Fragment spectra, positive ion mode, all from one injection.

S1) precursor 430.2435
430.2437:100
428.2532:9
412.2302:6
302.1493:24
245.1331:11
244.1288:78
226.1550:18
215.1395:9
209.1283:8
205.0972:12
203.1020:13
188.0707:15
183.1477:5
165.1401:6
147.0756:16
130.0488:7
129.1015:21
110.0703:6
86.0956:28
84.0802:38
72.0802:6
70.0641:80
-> Likely NCCCCC(N)C(=O)N1CCCC1C(=O)NC(Cc1c[nH]c2ccccc12)C(=O)O or a close isomer (C22H31N5O4, [M+H]+). Estimated probability 0.70. RT 70 s.
Ranked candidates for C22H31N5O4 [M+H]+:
  NCCCCC(N)C(=O)N1CCCC1C(=O)NC(Cc1c[nH]c2ccccc12)C(=O)O (0.70)
  none of these (0.30)
Peak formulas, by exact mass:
  70.0641 C4H8N+
  72.0802 C4H10N+
  84.0802 C5H10N+
  86.0956 C5H12N+
  110.0703 C5H8N3+
  129.1015 C6H13N2O+
  130.0488 C5H8NO3+
  147.0756 C5H11N2O3+
  183.1477 C10H19N2O+
  188.0707 C11H10NO2+
  203.1020 C8H15N2O4+
  205.0972 C11H13N2O2+
  209.1283 C11H17N2O2+
  244.1288 C10H18N3O4+ (loss of C12H14N2)
  302.1493 C16H20N3O3+ (loss of C6H12N2O)
  430.2437 C22H32N5O4+ (precursor)

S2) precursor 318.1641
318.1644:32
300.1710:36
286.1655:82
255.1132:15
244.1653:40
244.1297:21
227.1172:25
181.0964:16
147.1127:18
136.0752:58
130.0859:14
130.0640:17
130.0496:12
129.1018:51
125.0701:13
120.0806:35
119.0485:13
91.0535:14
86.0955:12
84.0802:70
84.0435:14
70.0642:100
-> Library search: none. No formula scored well. Fragments with one fitting formula: 147.1127 C6H15N2O2+, 136.0752 C8H10NO+, 130.0859 C6H12NO2+, 130.0640 C9H8N+, 130.0496 C5H8NO3+, 129.1018 C6H13N2O+, 125.0701 C6H9N2O+, 120.0806 C8H10N+, 91.0535 C7H7+, 86.0955 C5H12N+, 84.0802 C5H10N+, 84.0435 C4H6NO+, 70.0642 C4H8N+. RT 86 s.

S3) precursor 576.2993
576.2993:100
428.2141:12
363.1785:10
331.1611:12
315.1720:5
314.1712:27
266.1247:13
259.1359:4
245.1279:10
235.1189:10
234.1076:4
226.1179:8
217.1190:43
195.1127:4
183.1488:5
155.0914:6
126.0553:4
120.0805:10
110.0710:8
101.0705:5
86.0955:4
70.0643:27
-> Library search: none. No formula scored well. Fragments with one fitting formula: 120.0805 C8H10N+, 110.0710 C5H8N3+, 101.0705 C4H9N2O+, 86.0955 C5H12N+, 70.0643 C4H8N+. RT 192 s.

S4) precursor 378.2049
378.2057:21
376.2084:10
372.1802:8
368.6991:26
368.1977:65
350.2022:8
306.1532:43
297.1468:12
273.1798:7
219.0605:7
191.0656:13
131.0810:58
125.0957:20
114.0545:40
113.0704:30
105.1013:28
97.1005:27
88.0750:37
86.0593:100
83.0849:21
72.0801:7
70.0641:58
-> Best ion formula, uncertain: C16H32N3O5S+. This ion alone may not settle the call. Estimated probability 0.84. RT 204 s.
Peak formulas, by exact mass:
  70.0641 C4H8N+
  72.0801 C4H10N+
  83.0849 C6H11+
  86.0593 C4H8NO+
  88.0750 C4H10NO+
  97.1005 C7H13+
  105.1013 C4H13N2O+
  113.0704 C5H9N2O+
  114.0545 C5H8NO2+
  125.0957 C8H13O+
  131.0810 C5H11N2O2+
  191.0656 C6H11N2O5+ (loss of C10H21NS)
  273.1798 C13H25N2O4+ (loss of C3H7NOS)
  297.1468 C11H25N2O5S+ (loss of C5H7N)
  378.2057 C16H32N3O5S+ (precursor)

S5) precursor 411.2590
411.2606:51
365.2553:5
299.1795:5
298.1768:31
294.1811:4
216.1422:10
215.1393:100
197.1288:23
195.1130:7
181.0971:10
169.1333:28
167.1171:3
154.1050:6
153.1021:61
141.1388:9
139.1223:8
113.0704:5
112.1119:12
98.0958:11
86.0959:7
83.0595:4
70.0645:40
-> C20H35N4O5+; most likely C20H34N4O5 as [M+H]+. No structure assigned. Likely class: Polypeptides. Estimated probability 0.97. RT 230 s.
Peak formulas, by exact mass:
  70.0645 C4H8N+
  86.0959 C5H12N+
  98.0958 C6H12N+
  112.1119 C7H14N+
  113.0704 C5H9N2O+
  139.1223 C8H15N2+
  141.1388 C8H17N2+
  153.1021 C8H13N2O+
  169.1333 C9H17N2O+
  181.0971 C9H13N2O2+
  411.2606 C20H35N4O5+ (precursor)

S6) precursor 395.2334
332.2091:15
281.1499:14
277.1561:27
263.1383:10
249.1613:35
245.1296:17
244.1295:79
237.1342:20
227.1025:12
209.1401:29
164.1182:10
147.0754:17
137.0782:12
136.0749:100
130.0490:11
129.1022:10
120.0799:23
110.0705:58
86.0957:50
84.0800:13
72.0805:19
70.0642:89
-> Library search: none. No formula scored well. Fragments with one fitting formula: 147.0754 C5H11N2O3+, 136.0749 C8H10NO+, 130.0490 C5H8NO3+, 129.1022 C6H13N2O+, 120.0799 C8H10N+, 110.0705 C5H8N3+, 86.0957 C5H12N+, 84.0800 C5H10N+, 72.0805 C4H10N+. RT 249 s.

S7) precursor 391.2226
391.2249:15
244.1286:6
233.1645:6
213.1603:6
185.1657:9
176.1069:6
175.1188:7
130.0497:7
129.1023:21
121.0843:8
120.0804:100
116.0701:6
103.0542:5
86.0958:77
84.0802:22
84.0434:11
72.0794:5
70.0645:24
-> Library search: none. Candidate ion formulas, none certain: C21H31N2O5+ (74% of fragment height). Fragments with one fitting formula: 130.0497 C5H8NO3+, 129.1023 C6H13N2O+, 120.0804 C8H10N+, 116.0701 C5H10NO2+, 86.0958 C5H12N+, 84.0802 C5H10N+, 70.0645 C4H8N+. RT 255 s.

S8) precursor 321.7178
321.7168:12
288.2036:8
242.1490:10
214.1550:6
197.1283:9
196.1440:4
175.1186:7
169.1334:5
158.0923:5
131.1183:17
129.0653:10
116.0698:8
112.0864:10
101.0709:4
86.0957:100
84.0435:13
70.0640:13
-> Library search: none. No formula scored well. Fragments with one fitting formula: 116.0698 C5H10NO2+, 112.0864 C5H10N3+, 86.0957 C5H12N+, 84.0435 C4H6NO+. RT 309 s.

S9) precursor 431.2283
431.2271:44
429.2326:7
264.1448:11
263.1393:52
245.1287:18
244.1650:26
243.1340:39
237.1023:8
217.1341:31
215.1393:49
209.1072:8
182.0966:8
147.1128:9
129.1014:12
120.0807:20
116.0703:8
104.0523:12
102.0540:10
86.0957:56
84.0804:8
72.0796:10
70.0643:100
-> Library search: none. Candidate ion formulas, none certain: C19H33N6NaO2P+ (89% of fragment height). Fragments with one fitting formula: 129.1014 C6H13N2O+, 120.0807 C8H10N+, 116.0703 C5H10NO2+, 102.0540 C4H8NO2+, 86.0957 C5H12N+, 84.0804 C5H10N+, 70.0643 C4H8N+. RT 315 s.

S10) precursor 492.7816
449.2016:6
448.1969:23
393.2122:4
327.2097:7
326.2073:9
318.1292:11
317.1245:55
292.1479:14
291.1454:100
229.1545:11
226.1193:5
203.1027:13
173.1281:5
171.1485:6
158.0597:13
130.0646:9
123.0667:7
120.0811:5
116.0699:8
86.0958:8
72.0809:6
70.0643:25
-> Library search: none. No formula scored well. Fragments with one fitting formula: 171.1485 C9H19N2O+, 130.0646 C9H8N+, 116.0699 C5H10NO2+, 86.0958 C5H12N+, 72.0809 C4H10N+, 70.0643 C4H8N+. RT 359 s.

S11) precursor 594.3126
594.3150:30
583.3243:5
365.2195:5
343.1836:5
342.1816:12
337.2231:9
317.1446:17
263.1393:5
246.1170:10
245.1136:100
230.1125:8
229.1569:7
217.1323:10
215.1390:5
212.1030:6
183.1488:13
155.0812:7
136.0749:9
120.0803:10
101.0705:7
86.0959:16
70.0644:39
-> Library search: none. No formula scored well. Fragments with one fitting formula: 155.0812 C7H11N2O2+, 136.0749 C8H10NO+, 120.0803 C8H10N+, 101.0705 C4H9N2O+, 86.0959 C5H12N+, 70.0644 C4H8N+. RT 361 s.

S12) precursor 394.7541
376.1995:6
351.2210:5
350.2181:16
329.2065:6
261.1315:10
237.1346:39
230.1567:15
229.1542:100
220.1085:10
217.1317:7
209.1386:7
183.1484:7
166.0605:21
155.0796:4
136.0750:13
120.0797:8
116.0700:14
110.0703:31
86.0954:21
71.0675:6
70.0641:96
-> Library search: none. No formula scored well. Fragments with one fitting formula: 136.0750 C8H10NO+, 120.0797 C8H10N+, 116.0700 C5H10NO2+, 110.0703 C5H8N3+. RT 381 s.

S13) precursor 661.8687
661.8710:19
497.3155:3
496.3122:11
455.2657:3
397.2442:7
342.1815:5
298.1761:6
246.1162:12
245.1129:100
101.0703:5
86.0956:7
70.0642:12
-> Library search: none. No formula scored well. Fragments with one fitting formula: 101.0703 C4H9N2O+, 86.0956 C5H12N+. RT 415 s.

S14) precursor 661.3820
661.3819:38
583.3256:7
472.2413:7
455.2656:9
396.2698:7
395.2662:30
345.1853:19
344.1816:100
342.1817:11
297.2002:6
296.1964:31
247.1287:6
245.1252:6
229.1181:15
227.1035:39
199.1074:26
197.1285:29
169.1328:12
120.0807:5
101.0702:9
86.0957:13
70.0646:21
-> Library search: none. No formula scored well. Fragments with one fitting formula: 169.1328 C9H17N2O+, 120.0807 C8H10N+, 101.0702 C4H9N2O+, 86.0957 C5H12N+, 70.0646 C4H8N+. RT 440 s.

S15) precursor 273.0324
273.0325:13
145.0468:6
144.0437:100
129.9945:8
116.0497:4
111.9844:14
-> Likely Indolokine A5, O=C(O)c1csc(C(=O)c2c[nH]c3ccccc23)n1 (C13H8N2O3S, [M+H]+). Estimated probability 0.74. RT 451 s.
Ranked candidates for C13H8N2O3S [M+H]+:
  Indolokine A5, O=C(O)c1csc(C(=O)c2c[nH]c3ccccc23)n1 (0.74)
  1H-indole-3-carbonyl 1,3-thiazole-4-carboxylate, O=C(OC(=O)c1c[nH]c2ccccc12)c1cscn1 (0.03)
  none of these (0.23)
Peak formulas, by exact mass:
  111.9844 C4H2NOS+ (loss of C9H7NO2)
  129.9945 C4H4NO2S+ (*c1nc(C(=O)O)cs1)
  144.0437 C9H6NO+ (*C(=O)c1c[nH]c2ccccc12)
  273.0325 C13H9N2O3S+ (precursor)

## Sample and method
Organism: Burkholderia cenocepacia
Acquired on: impact II
Preparation in this study: Cultures extracted with ethyl acetate or C18 SPE; extracts analysed by UPLC-HRMS/MS on a Bruker impact II in positive mode.
Run details: strain: J2315; genotype: wild type; medium: M9 minimal medium; extract: C18 SPE; method: positive mode, impact II
Title: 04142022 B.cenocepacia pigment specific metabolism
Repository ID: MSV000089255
